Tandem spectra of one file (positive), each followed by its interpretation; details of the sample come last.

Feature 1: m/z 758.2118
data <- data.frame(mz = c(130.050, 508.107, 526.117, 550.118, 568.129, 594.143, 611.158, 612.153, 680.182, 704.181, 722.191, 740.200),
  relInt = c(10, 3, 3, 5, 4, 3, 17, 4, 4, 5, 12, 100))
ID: Neutral losses: H2O to 740.200, 2 H2O to 722.191. Formula candidates: C32H40NO20+ (score 0.52, explains 95%). Top candidate: [M+H]+ of C32H39NO20. If C32H40NO20+: fragments: 740.200 C32H38NO19+, 722.191 C32H36NO18+, 704.181 C32H34NO17+, 680.182 C30H34NO17+, 611.158 C27H31O16+, 550.118 C24H24NO14+, 130.050 C5H8NO3+. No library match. RT = 7.7 min

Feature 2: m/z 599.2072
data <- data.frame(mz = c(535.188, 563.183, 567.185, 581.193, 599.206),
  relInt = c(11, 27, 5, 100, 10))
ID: Formula candidates: C38H31O7+ (score 0.71, explains 74%). Top candidate: [M+H]+ of C38H30O7. If C38H31O7+: assigned ions: 581.193 C38H29O6+, 563.183 C38H27O5+, 535.188 C37H27O4+. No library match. RT = 8.2 min

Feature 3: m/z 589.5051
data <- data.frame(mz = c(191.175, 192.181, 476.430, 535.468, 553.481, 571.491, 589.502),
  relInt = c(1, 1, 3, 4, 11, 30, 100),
  annotation = c(NA, NA, NA, NA, "C34H65O5+", "C34H67O6+", "C34H69O7+ precursor"))
ID: C34H69O7+; most likely C34H68O7 as [M+H]+. No structure assigned. (p = 0.78). RT = 10.6 min.
Possible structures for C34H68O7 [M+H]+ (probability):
  [2,2,3,3,4,4-hexakis(hydroxymethyl)cycloheptacosyl]methanol, OCC1CCCCCCCCCCCCCCCCCCCCCCCC(CO)(CO)C(CO)(CO)C1(CO)CO 13%
  [(2S,3R,4R,5R)-2,3,4,5,6-pentahydroxyhexyl] octacosanoate, CCCCCCCCCCCCCCCCCCCCCCCCCCCC(=O)OCC(O)C(O)C(O)C(O)CO 9%
  cyclotetratriacontane-1,1,2,2,3,3,4-heptol, OC1CCCCCCCCCCCCCCCCCCCCCCCCCCCCCCC(O)(O)C(O)(O)C1(O)O 8%
  none of these 70%

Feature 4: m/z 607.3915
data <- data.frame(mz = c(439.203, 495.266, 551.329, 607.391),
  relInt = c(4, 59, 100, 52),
  annotation = c("C26H32O4P+", "C30H40O4P+", "C34H48O4P+", "C38H56O4P+ precursor"))
ID: Tentative composition C38H56O4P+. (p = 0.77). RT = 12.7 min.
Possible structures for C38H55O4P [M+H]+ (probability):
  (2-tert-butylphenyl) bis(2,4-ditert-butylphenyl) phosphate, CC(C)(C)c1ccc(OP(=O)(Oc2ccccc2C(C)(C)C)Oc2ccc(C(C)(C)C)cc2C(C)(C)C)c(C(C)(C)C)c1 19%
  none of these 81%

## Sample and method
Sample origin: Streptomyces sp. MBT84
Instrument: Shimadzu 9030 QTOF mass spectrometer
Preparation in this study: Agar extracted with ethyl acetate, dissolved in MeOH; Shimadzu Nexera UPLC with HSS C18 column, 0.1% formic acid water/acetonitrile gradient, Shimadzu 9030 QTOF, ESI positive, data-dependent MS/MS.
Study design: Streptomyces sp. MBT84 was grown on minimal medium agar with or without catechol to test whether catechol elicits expression of biosynthetic gene clusters. Extracts were profiled by LC-MS/MS and molecular networking, alongside medium blanks.
Run details: treatment: catechol; dose: 100 µM; medium: minimal medium agar with 1% glycerol, 0.5% mannitol, 25 mM TES; time: 5 days; material: agar culture extract
Dataset: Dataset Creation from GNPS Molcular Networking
